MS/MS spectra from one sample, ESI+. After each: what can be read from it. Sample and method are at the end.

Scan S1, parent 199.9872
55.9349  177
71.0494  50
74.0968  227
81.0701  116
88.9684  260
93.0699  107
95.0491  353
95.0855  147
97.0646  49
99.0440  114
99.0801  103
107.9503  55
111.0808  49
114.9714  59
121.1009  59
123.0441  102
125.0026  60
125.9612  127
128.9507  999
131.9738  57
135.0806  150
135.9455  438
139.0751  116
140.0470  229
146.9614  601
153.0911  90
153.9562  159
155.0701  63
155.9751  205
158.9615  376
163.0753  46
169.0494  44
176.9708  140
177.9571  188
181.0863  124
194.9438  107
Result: Likely iron adduct ion: FeC5H8N2O3+. This scan alone may not settle the call. Confidence 0.94. Retention time: 6 s.

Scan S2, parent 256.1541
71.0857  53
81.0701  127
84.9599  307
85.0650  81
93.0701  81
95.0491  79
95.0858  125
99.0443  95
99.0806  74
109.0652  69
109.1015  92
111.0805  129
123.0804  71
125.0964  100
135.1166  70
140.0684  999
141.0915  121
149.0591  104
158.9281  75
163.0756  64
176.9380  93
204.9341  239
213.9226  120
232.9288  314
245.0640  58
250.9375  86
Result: Composition C13H22NO4+; not identified further. Another ion of the same compound would help confirm this. Some main peaks are unassigned, so the spectrum may be mixed. Retention time: 6 s.

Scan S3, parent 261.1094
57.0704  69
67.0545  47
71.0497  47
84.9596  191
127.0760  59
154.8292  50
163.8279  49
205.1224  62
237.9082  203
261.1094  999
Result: Composition C13H18NaO4+; not identified further. Another ion of the same compound would help confirm this. Retention time: 7 s.

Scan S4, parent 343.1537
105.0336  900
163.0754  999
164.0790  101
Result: [M+H]+ of C20H22O5; best candidate, uncertain: Di(propylene glycol) dibenzoate, CC(COCC(C)OC(=O)c1ccccc1)OC(=O)c1ccccc1. Confidence 0.61. Retention time: 7 s.
Fragment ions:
- 105.0336: C7H5O+
- 163.0754: C10H11O2+
Chance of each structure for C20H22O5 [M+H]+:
- 0.61 Di(propylene glycol) dibenzoate, CC(COCC(C)OC(=O)c1ccccc1)OC(=O)c1ccccc1
- 0.11 2-(2-benzoyloxypropoxy)propyl benzoate, CC(COC(=O)c1ccccc1)OCC(C)OC(=O)c1ccccc1
- 0.10 3-(3-benzoyloxypropoxy)propyl benzoate, O=C(OCCCOCCCOC(=O)c1ccccc1)c1ccccc1
- 0.09 2-(1-benzoyloxypropan-2-yloxy)propyl benzoate, CC(COC(=O)c1ccccc1)OC(C)COC(=O)c1ccccc1
- 0.09 other

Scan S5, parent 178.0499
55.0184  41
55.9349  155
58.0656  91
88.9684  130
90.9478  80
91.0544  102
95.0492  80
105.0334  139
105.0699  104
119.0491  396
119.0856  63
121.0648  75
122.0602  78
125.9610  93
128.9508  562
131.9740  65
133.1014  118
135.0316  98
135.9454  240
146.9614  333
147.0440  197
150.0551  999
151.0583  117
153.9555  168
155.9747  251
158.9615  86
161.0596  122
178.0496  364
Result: Ion formula probably C9H8NO3+. Retention time: 7 s.

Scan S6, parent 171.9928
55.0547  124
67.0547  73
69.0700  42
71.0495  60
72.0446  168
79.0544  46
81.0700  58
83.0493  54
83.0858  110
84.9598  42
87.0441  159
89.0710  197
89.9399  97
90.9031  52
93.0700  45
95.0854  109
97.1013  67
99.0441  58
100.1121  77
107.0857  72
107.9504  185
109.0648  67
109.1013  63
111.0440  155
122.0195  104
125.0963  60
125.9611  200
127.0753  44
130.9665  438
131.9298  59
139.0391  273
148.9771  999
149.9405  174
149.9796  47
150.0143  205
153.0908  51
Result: Likely iron adduct ion: FeC4H8N2O2+. This scan alone may not settle the call. Confidence 0.92. Retention time: 8 s.

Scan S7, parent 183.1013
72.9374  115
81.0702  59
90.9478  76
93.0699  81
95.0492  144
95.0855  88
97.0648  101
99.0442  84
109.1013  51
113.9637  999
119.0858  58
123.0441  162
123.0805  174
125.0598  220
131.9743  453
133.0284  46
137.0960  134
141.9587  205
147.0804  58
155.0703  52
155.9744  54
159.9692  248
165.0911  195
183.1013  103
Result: Likely formula C10H14O3 ([M+H]+, ion C10H15O3+). Some main peaks are unassigned, so the spectrum may be mixed. Retention time: 9 s.

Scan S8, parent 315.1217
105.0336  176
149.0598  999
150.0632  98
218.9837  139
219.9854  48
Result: [M+H]+ of C18H18O5, probably Diethylene glycol dibenzoate, O=C(OCCOCCOC(=O)c1ccccc1)c1ccccc1. This scan alone may not settle the call. Confidence 0.72. Retention time: 13 s.
Fragment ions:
- 105.0336: C7H5O+ benzoyl
- 149.0598: C9H9O2+
Chance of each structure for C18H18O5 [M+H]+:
- 0.72 Diethylene glycol dibenzoate, O=C(OCCOCCOC(=O)c1ccccc1)c1ccccc1
- 0.28 other

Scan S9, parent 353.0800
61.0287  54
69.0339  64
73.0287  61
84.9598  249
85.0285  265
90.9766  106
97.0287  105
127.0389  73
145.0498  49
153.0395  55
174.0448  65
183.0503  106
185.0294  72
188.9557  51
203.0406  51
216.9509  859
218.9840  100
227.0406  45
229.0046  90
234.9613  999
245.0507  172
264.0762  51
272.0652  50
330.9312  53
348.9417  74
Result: Small ions: 85.0285 C4H5O2+, 73.0287 C3H5O2+, 61.0287 C2H5O2+. No formula scored well. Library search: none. Retention time: 13 s.

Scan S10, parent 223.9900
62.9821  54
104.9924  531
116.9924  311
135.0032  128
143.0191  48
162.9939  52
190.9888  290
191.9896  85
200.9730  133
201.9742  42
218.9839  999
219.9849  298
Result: Reads as inorganic or metal-containing ion. This scan alone may not settle the call. Confidence 0.75. Retention time: 14 s.

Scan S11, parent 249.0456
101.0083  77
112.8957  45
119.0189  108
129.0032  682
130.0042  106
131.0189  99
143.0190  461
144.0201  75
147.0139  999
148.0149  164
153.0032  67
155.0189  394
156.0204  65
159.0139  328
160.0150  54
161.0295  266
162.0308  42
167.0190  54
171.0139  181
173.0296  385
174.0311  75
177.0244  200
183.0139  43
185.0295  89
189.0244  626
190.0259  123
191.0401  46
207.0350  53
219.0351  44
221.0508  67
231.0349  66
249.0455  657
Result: Neutral losses: C2H4O2 to 189.0244. Ranked ion formulas (unconfirmed): C6H9N4O7+, score 0.24. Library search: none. Retention time: 14 s.

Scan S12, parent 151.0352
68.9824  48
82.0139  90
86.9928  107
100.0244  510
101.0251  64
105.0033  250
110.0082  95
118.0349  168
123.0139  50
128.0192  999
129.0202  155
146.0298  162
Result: Likely magnesium adduct ion: MgC5H7N2O2+. Confidence 0.79. Retention time: 15 s.

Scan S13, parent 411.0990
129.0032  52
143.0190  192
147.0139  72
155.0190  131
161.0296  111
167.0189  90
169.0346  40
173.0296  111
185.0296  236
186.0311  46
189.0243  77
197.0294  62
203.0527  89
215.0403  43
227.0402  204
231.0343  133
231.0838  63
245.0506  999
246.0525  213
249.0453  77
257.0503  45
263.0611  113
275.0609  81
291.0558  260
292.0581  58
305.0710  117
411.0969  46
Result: Neutral losses: C6H12O6 to 231.0343. Ranked ion formulas (unconfirmed): C12H19N4O12+, score 0.18. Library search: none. Retention time: 15 s.

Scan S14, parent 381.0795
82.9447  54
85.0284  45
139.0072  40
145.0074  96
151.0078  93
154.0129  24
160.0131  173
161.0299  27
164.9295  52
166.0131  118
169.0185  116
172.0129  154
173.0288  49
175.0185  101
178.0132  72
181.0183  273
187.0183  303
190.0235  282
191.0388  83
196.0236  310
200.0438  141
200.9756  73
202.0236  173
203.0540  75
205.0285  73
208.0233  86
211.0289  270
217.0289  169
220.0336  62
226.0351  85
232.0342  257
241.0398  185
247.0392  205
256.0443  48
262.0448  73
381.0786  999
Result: Ion formula probably C12H22KO11+. This scan alone may not settle the call. Retention time: 16 s.

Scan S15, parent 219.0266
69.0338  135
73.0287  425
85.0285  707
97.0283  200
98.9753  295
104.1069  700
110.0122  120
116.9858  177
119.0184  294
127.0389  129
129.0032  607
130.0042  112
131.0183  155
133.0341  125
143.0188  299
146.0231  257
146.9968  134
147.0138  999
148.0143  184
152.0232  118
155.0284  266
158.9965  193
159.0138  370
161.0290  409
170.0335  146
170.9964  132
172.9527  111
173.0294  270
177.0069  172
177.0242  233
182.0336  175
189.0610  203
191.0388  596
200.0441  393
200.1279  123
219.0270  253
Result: Ion formula probably C6H12KO6+. Some main peaks are unassigned, so the spectrum may be mixed. Retention time: 16 s.

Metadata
Organism or sample type: Homo sapiens
Acquired on: Q Exactive
Study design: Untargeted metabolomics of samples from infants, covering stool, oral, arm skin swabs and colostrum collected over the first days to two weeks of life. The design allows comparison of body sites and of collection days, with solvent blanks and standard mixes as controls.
This injection: material: oral cavity swab; extract: ethanol-water (9:1); time: day 6; method: C18 reverse phase, positive ESI, Q Exactive
